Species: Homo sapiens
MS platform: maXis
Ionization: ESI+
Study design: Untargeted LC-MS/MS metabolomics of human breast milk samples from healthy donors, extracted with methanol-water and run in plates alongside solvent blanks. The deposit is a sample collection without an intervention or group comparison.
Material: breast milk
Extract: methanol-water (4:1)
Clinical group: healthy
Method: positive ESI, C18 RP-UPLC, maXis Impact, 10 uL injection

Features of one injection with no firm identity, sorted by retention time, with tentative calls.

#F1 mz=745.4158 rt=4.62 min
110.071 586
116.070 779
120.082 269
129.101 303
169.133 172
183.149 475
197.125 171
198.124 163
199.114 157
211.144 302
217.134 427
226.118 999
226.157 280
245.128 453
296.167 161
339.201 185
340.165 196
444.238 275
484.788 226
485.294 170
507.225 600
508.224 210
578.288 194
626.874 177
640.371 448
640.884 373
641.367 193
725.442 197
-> Fragments with one fitting formula: 116.070 C5H10NO2+, 110.071 C5H8N3+. Commonly read as 110.071 (histidine immonium), though other structures fit. No formula scored well. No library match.

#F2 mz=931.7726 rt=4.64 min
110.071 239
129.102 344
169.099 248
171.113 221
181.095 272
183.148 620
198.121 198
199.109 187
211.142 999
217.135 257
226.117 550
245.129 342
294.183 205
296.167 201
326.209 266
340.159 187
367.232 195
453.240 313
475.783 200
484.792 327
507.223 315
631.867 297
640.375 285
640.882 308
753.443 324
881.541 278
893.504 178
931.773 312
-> Fragments with one fitting formula: 129.102 C6H13N2O+, 110.071 C5H8N3+. Commonly read as 110.071 (histidine immonium), though other structures fit. No formula scored well. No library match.

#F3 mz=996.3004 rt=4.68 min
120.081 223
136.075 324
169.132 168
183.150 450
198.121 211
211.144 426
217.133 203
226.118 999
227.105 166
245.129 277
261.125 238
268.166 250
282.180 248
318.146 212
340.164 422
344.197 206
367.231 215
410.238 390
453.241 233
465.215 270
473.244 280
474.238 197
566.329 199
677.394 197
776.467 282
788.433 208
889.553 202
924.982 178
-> Fragments with one fitting formula: 120.081 C8H10N+. Commonly read as 120.081 (phenylalanine immonium), though other structures fit. No formula scored well. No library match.

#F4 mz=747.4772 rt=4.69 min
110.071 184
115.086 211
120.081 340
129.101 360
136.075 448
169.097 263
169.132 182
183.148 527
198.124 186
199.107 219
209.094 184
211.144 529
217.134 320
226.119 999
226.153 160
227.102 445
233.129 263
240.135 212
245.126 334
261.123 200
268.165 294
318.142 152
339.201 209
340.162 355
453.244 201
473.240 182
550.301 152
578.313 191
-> Fragments with one fitting formula: 120.081 C8H10N+, 115.086 C5H11N2O+. Commonly read as 120.081 (phenylalanine immonium), though other structures fit. No formula scored well. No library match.

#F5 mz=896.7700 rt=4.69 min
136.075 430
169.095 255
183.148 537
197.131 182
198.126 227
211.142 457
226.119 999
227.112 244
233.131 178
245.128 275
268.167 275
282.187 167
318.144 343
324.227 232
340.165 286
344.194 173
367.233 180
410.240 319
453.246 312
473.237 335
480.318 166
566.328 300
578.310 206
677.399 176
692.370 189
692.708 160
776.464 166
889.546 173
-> No formula scored well. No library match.

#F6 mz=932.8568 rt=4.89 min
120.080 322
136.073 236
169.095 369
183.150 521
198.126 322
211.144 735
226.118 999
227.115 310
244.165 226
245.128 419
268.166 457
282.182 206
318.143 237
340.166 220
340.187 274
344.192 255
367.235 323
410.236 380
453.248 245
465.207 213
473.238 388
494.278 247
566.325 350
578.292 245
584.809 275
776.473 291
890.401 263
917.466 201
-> Fragments with one fitting formula: 120.080 C8H10N+. Commonly read as 120.080 (phenylalanine immonium), though other structures fit. No formula scored well. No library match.

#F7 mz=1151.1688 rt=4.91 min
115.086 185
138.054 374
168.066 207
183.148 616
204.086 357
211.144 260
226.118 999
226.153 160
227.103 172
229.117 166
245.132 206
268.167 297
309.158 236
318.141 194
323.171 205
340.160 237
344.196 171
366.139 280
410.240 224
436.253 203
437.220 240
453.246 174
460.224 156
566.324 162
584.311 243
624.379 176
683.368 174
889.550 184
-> Fragments with one fitting formula: 168.066 C8H10NO3+, 115.086 C5H11N2O+. No formula scored well. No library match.

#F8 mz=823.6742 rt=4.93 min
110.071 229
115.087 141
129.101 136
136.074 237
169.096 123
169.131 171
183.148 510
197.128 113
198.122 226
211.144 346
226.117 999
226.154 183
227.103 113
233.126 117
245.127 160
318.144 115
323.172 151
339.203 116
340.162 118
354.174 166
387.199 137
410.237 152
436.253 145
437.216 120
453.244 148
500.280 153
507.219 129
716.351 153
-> Fragments with one fitting formula: 115.087 C5H11N2O+, 110.071 C5H8N3+. Commonly read as 110.071 (histidine immonium), though other structures fit. No formula scored well. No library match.

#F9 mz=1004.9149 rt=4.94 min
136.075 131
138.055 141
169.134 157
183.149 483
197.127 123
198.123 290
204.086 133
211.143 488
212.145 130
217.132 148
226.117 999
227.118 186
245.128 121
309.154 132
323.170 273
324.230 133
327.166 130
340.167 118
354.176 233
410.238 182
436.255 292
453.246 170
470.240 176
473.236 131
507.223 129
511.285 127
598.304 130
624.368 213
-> Fragments with one fitting formula: 169.134 C9H17N2O+, 138.055 C7H8NO2+. No formula scored well. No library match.

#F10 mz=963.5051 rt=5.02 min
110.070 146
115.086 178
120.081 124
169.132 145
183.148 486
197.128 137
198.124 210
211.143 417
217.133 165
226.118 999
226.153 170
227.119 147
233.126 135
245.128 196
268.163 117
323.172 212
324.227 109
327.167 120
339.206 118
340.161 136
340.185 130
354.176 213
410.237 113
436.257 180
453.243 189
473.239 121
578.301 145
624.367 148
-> Fragments with one fitting formula: 120.081 C8H10N+, 115.086 C5H11N2O+, 110.070 C5H8N3+. No formula scored well. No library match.

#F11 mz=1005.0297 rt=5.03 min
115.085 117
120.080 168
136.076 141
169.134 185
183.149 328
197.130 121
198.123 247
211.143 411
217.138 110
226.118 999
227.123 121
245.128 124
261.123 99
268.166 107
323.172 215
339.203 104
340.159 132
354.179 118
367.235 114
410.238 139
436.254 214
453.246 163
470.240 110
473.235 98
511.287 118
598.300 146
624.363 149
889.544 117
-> Fragments with one fitting formula: 169.134 C9H17N2O+, 136.076 C8H10NO+. No formula scored well. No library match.

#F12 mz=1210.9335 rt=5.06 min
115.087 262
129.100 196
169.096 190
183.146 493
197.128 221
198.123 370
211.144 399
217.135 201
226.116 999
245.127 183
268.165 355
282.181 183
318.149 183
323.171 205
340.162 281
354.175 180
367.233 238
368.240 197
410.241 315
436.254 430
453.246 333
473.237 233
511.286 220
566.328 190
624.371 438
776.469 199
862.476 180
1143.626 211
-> Fragments with one fitting formula: 115.087 C5H11N2O+. No formula scored well. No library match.

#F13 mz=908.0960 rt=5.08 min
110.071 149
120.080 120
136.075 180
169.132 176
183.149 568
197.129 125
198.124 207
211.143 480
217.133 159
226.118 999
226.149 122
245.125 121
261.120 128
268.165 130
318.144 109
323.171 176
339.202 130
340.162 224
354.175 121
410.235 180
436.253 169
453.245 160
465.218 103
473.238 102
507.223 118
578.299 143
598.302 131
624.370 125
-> Fragments with one fitting formula: 120.080 C8H10N+, 110.071 C5H8N3+. No formula scored well. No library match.

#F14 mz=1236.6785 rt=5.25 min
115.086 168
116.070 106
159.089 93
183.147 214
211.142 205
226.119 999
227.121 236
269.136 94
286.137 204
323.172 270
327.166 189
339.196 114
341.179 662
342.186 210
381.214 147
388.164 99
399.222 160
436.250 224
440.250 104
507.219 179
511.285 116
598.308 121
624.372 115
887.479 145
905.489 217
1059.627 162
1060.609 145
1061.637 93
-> Fragments with one fitting formula: 116.070 C5H10NO2+, 115.086 C5H11N2O+. No formula scored well. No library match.

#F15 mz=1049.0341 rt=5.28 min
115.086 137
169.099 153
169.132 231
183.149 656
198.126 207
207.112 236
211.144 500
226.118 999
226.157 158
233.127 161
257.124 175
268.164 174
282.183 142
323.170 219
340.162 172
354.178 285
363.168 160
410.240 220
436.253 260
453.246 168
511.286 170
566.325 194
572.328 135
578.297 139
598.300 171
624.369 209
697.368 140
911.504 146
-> Fragments with one fitting formula: 115.086 C5H11N2O+. No formula scored well. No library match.

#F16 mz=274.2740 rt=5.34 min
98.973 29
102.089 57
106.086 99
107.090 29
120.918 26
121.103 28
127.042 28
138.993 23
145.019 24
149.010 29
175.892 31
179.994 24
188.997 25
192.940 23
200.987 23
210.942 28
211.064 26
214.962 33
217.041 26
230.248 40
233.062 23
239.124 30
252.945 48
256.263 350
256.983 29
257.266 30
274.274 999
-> Ion formula C16H36NO2+; adduct and structure open.
Candidates, with the chance of each: Palmitic acid, CCCCCCCCCCCCCCCC(=O)O as [M+NH4]+: 0.28 | Lauryldiethanolamine, CCCCCCCCCCCCN(CCO)CCO as [M+H]+: 0.06 | not listed: 0.66
Annotated peaks: 274.274: C16H36NO2+ (precursor) | 256.263: C16H34NO+ | 230.248: C14H32NO+ | 106.086: C4H12NO2+

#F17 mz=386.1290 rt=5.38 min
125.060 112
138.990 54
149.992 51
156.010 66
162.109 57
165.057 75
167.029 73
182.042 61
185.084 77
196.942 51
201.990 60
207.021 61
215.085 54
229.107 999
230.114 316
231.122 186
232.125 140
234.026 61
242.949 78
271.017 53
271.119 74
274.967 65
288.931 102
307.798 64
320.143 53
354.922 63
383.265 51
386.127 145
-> Ion formula C18H20N5O3S+; adduct and structure open. This scan alone may not settle the call.

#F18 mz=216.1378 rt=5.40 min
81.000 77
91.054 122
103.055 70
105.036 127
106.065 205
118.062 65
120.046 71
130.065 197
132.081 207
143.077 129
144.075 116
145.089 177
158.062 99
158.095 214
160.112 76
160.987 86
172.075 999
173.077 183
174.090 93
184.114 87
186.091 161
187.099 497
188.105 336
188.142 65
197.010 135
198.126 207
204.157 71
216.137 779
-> Ion formula C14H18NO+; adduct and structure open. This scan alone may not settle the call.

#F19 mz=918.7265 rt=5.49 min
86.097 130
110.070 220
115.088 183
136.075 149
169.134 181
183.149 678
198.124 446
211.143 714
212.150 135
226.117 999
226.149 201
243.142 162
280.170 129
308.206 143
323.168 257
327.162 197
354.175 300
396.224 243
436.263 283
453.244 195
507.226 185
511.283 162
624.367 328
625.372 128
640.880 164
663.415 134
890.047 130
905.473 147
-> Fragments with one fitting formula: 169.134 C9H17N2O+, 86.097 C5H12N+. No formula scored well. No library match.
